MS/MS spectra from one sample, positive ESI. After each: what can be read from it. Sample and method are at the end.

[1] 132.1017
* 132.1020 -> 100 C6H14NO2+ precursor
* 86.0960 -> 85 C5H12N+
* 111.0202 -> 14
* 88.0063 -> 9
* 121.0228 -> 9
* 121.9658 -> 6
* 110.0178 -> 6
* 115.9619 -> 6
* 112.0179 -> 6
* 109.0187 -> 5
* 111.0598 -> 5
* 120.0241 -> 4
* 87.1015 -> 4
* 123.9427 -> 4
* 74.9377 -> 3
* 87.0928 -> 3
Interpretation: [M+H]+ of C6H13NO2; a weak lead is Leucine, CC(C)CC(N)C(=O)O or something close to it. Class: Carboxylic acids and derivatives. This scan alone may not settle the call. (p = 0.58). It comes off at 11.2 min.
Structure candidates for C6H13NO2 [M+H]+, most likely first: 58% Leucine, CC(C)CC(N)C(=O)O; 8% Isoleucine, CCC(C)C(N)C(=O)O; 34% other

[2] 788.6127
* 184.0723 -> 100 C5H15NO4P+
* 788.6165 -> 27 C44H87NO8P+ precursor
* 786.6000 -> 11
* 603.5380 -> 9
* 186.0776 -> 9
* 605.5490 -> 8 C39H73O4+
* 185.0735 -> 5
* 146.9842 -> 4 C4H4O4P+
* 524.3732 -> 3
* 604.5458 -> 3
* 135.1227 -> 3
* 660.1305 -> 3
* 307.2885 -> 3
* 87.0445 -> 2
* 344.7788 -> 2
* 786.8545 -> 2
* 198.9739 -> 2
* 222.8411 -> 2
Interpretation: Likely the lipid PC 36:1 (C44H86NO8P, [M+H]+). (p = 0.74). It comes off at 11.2 min.

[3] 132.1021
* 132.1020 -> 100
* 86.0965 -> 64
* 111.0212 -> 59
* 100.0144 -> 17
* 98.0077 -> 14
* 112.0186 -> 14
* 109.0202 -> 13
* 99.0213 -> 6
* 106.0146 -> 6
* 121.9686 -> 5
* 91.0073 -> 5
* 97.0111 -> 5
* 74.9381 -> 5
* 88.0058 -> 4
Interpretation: [M+H]+ of C6H13NO2; a weak lead is Leucine, CC(C)CC(N)C(=O)O or something close to it. It comes off at 11.2 min.

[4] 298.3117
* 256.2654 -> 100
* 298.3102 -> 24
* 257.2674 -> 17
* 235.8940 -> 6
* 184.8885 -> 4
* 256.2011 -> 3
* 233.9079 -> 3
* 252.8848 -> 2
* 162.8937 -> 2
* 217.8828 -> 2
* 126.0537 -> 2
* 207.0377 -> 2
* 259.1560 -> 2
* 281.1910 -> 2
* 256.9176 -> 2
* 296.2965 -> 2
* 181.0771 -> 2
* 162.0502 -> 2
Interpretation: The ion is C19H40NO+. This scan alone may not settle the call. It comes off at 11.3 min.

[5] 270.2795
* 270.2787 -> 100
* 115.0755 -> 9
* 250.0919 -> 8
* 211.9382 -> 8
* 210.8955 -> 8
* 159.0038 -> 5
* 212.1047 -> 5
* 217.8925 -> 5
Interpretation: Best ion formula, uncertain: C17H36NO+. This scan alone may not settle the call. It comes off at 11.5 min.

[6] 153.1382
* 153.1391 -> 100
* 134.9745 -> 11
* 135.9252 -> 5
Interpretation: Best ion formula, uncertain: C9H17N2+. This scan alone may not settle the call. It comes off at 11.7 min.

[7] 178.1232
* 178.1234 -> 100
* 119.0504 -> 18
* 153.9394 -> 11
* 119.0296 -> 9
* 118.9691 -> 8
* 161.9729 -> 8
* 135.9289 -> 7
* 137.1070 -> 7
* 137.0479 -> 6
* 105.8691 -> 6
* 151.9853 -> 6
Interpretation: The ion is C11H16NO+. This scan alone may not settle the call. It comes off at 11.7 min.

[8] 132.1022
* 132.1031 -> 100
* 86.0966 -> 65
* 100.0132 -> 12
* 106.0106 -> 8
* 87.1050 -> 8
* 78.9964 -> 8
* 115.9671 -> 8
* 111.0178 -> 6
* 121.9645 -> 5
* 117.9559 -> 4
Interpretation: Neutral losses: CH2O2 to 86.0966. Ranked ion formulas (unconfirmed): C6H14NO2+, score 0.45. It comes off at 11.7 min.

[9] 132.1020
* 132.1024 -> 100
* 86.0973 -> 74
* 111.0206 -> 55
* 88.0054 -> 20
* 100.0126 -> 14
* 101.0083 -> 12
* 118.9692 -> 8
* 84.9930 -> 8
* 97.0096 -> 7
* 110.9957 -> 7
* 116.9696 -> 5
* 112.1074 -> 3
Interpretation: [M+H]+ of C6H13NO2; a weak lead is Leucine, CC(C)CC(N)C(=O)O or something close to it. It comes off at 11.8 min.

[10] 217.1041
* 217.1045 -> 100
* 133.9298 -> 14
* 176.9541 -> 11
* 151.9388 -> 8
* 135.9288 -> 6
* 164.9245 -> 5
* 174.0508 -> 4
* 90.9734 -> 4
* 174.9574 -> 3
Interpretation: Likely inorganic or metal-containing ion. This scan alone may not settle the call. (p = 0.71). It comes off at 11.8 min.

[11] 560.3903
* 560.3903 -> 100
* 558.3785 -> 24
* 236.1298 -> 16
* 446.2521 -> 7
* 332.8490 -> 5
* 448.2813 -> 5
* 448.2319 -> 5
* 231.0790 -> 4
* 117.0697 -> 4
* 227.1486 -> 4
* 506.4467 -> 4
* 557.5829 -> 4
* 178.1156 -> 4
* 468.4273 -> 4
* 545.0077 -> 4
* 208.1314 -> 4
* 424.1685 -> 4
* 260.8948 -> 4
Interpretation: Unknown. It comes off at 11.8 min.

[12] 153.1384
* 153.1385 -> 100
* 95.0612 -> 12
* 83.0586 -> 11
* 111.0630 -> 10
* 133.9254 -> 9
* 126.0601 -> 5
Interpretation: The ion is C9H17N2+. It comes off at 11.9 min.

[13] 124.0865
* 124.0873 -> 100 C6H10N3+ precursor
* 83.0593 -> 4 C4H7N2+
* 122.0227 -> 2
Interpretation: Best ion formula, uncertain: C6H10N3+. This scan alone may not settle the call. (p = 0.89). It comes off at 11.9 min.

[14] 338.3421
* 338.3418 -> 100 C22H44NO+ precursor
* 321.3156 -> 15 C22H41O+
* 303.3062 -> 3
* 83.0859 -> 3 C6H11+
* 81.0696 -> 3 C6H9+
* 322.3181 -> 3
* 111.1175 -> 2 C8H15+
* 97.1010 -> 2 C7H13+
* 254.2478 -> 2 C16H32NO+
* 95.0844 -> 2 C7H11+
* 128.1062 -> 2 C7H14NO+
* 142.1255 -> 2
* 114.0901 -> 2 C6H12NO+
* 109.1008 -> 2 C8H13+
* 135.1202 -> 2
* 240.2327 -> 2 C15H30NO+
* 85.1014 -> 2 C6H13+
* 304.3016 -> 2
Interpretation: Ion C22H44NO+, likely [M+H]+ of C22H43NO; structure open. Class: Fatty Acyls. (p = 0.85). It comes off at 11.9 min.

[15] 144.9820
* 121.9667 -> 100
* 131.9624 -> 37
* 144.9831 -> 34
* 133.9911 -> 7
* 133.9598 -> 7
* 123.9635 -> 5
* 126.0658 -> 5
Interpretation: Likely inorganic or metal-containing ion. (p = 0.80). It comes off at 12.0 min.

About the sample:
MS platform: maXis
Sample metadata: run type: blank
Title: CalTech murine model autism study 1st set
